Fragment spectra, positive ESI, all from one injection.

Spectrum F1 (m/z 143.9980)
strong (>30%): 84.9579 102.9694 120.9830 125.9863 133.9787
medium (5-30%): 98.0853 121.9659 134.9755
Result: Reads as inorganic or metal-containing ion. tR 409 s.

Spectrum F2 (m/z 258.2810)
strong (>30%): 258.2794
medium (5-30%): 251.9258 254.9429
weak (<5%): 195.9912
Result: Tentative composition C16H36NO+. This scan alone may not settle the call. tR 337 s.

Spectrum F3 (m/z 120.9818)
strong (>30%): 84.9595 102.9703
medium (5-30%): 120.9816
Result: Reads as inorganic or metal-containing ion. This scan alone may not settle the call. tR 315 s.

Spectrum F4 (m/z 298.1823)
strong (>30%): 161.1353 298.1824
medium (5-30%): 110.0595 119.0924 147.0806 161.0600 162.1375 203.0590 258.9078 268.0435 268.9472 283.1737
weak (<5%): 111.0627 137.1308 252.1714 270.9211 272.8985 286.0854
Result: Tentative composition C19H24NO2+. tR 357 s.

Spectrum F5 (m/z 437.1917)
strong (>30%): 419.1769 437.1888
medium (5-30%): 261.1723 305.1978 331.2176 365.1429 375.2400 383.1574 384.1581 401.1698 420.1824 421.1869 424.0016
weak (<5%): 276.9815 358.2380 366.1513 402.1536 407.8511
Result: Precursor loses 2 H2O to 401.1698, 3 H2O to 383.1574. No confident formula. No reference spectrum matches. tR 366 s.

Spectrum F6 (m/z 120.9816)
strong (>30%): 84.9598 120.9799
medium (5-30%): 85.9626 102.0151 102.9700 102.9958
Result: Reads as inorganic or metal-containing ion. This scan alone may not settle the call. tR 307 s.

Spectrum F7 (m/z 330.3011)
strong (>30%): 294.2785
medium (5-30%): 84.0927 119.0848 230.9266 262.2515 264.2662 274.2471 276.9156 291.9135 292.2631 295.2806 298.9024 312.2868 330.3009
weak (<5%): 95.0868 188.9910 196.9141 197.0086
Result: Likely formula C19H39NO3 ([M+H]+, ion C19H40NO3+). tR 305 s.
Assigned peaks: 95.0868 = C7H11+; 119.0848 = C9H11+; 262.2515 = C18H32N+ (loss of CH8O3); 264.2662 = C18H34N+ (loss of CH6O3); 294.2785 = C19H36NO+ (loss of 2 H2O); 312.2868 = C19H38NO2+ (loss of H2O); 330.3009 = precursor

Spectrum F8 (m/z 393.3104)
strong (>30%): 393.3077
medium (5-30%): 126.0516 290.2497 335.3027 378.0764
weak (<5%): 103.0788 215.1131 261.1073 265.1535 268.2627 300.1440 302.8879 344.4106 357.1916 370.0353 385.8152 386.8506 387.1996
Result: Tentative composition C21H42N2NaO3+. This scan alone may not settle the call. tR 315 s.

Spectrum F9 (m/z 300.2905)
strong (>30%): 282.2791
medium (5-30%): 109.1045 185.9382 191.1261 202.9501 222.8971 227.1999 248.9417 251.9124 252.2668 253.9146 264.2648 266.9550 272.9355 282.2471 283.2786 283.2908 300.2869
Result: Likely formula C18H37NO2 ([M+H]+, ion C18H38NO2+). tR 325 s.
Assigned peaks: 227.1999 = C14H27O2+ (loss of C4H11N); 252.2668 = C17H34N+ (loss of CH4O2); 282.2791 = C18H36NO+ (loss of H2O); 300.2869 = precursor

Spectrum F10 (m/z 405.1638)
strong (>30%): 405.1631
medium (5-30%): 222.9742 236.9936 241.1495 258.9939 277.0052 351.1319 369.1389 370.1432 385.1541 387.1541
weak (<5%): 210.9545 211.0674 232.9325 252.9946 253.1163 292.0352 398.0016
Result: Precursor loses H2O to 387.1541, 3 H2O to 351.1319. No confident formula. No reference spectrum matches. tR 349 s.

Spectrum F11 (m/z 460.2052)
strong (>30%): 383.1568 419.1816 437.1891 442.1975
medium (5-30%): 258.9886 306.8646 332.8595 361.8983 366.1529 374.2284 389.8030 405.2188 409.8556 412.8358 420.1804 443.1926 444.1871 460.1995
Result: Precursor loses H2O to 442.1975. Tentative formulas, best first: C23H30N3O7+ 0.12. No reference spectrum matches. tR 372 s.

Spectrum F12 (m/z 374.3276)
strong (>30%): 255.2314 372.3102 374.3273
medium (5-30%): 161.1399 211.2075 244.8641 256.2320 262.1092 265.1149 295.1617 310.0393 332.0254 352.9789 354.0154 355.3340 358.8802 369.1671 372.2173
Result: Tentative composition C21H44NO4+. tR 333 s.
Assigned peaks: 211.2075 = C14H27O+; 255.2314 = C16H31O2+; 374.3273 = precursor

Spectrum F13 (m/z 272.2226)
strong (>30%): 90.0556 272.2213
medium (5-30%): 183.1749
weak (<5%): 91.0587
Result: Likely formula C15H29NO3 ([M+H]+, ion C15H30NO3+). Class: Carboxylic acids and derivatives. This scan alone may not settle the call. tR 343 s.
Possible structures for C15H29NO3 [M+H]+ (probability): N-Dodecanoyl-N-methylglycine, CCCCCCCCCCCC(=O)N(C)CC(=O)O, p=19%; 2-(dodecanoylamino)propanoic acid, CCCCCCCCCCCC(=O)NC(C)C(=O)O, p=4%; other, p=77%
Assigned peaks: 90.0556 = C3H8NO2+; 183.1749 = C12H23O+ (loss of C3H7NO2); 272.2213 = precursor

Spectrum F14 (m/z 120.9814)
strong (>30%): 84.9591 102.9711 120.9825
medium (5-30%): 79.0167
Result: Reads as inorganic or metal-containing ion. This scan alone may not settle the call. tR 318 s.

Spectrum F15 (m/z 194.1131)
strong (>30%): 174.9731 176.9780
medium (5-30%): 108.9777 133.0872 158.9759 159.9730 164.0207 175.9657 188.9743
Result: Reads as inorganic or metal-containing ion. This scan alone may not settle the call. tR 346 s.

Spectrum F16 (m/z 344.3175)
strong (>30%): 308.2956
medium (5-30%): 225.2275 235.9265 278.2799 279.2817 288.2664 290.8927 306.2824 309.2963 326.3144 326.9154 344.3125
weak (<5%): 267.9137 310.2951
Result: Ion formula C20H42NO3+; adduct and structure open. This scan alone may not settle the call. tR 320 s.
Assigned peaks: 308.2956 = C20H38NO+ (loss of 2 H2O); 344.3125 = precursor

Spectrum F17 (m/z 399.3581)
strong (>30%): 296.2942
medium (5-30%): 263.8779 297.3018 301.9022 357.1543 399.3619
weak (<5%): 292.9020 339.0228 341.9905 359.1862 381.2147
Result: [M+H]+ of C23H46N2O3; probably pendecamaine, CCCCCCCCCCCCCCCC(=O)NCCC[N+](C)(C)CC(=O)[O-] or a near isomer. This scan alone may not settle the call. tR 353 s.
Possible structures for C23H46N2O3 [M+H]+ (probability): pendecamaine, CCCCCCCCCCCCCCCC(=O)NCCC[N+](C)(C)CC(=O)[O-], p=76%; other, p=24%
Assigned peaks: 296.2942 = C19H38NO+; 399.3619 = precursor

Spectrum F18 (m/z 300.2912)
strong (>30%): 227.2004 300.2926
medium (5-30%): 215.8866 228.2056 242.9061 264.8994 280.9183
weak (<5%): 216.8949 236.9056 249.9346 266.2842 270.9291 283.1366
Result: Tentative composition C18H38NO2+. tR 318 s.
Assigned peaks: 227.2004 = C14H27O2+ (loss of C4H11N); 300.2926 = precursor

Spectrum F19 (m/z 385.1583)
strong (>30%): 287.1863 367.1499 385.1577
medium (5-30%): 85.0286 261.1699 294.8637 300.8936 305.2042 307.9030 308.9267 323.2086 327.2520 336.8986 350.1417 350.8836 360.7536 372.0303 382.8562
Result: Precursor loses H2O to 367.1499, SO3 to 305.2042. No confident formula. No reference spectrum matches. tR 352 s.

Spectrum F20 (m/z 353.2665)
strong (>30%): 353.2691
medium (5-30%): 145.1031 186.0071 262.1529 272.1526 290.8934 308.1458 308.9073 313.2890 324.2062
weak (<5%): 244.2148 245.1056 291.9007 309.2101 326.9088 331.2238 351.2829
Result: Tentative composition C19H38NaO4+. This ion alone may not settle the call. tR 426 s.

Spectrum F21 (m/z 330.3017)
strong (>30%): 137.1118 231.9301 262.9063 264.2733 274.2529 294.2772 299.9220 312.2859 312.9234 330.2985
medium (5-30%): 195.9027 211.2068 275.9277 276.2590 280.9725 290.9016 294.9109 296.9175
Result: Tentative composition C19H40NO3+. Much of the strong signal is not assigned to this ion. tR 302 s.

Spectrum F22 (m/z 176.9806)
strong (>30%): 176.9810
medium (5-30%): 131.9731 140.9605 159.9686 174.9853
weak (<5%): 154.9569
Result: Reads as inorganic or metal-containing ion. This scan alone may not settle the call. tR 304 s.

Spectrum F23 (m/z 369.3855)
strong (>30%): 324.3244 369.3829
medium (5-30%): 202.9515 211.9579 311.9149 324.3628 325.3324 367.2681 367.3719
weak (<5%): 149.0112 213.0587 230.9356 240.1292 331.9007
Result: Tentative composition C23H49N2O+. tR 403 s.
Possible structures for C23H48N2O [M+H]+ (probability): Stearamidopropyl dimethylamine, CCCCCCCCCCCCCCCCCC(=O)NCCCN(C)C, p=36%; N-[3-(dimethylamino)propyl]-16-methylheptadecanamide, CC(C)CCCCCCCCCCCCCCC(=O)NCCCN(C)C, p=8%; other, p=56%
Assigned peaks: 324.3244 = C21H42NO+ (loss of C2H7N); 324.3628 = C22H46N+ (loss of CH3NO); 369.3829 = precursor

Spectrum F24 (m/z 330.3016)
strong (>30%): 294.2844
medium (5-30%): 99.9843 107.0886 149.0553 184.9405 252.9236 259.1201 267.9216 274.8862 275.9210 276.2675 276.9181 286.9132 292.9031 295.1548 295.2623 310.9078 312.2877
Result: Tentative composition C19H40NO3+. tR 308 s.

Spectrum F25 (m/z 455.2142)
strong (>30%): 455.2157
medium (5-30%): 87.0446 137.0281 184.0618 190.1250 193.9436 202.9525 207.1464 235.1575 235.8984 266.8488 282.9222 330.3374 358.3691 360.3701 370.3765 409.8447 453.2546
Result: No confident formula. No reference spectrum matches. tR 360 s.

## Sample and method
Source: Homo sapiens
Acquired on: maXis
Sample metadata: extract: ethanol-water 1:1; material: facial skin swab; clinical group: healthy; method: C18 reverse phase, ESI positive, maXis
Dataset: Shiseido skin samples
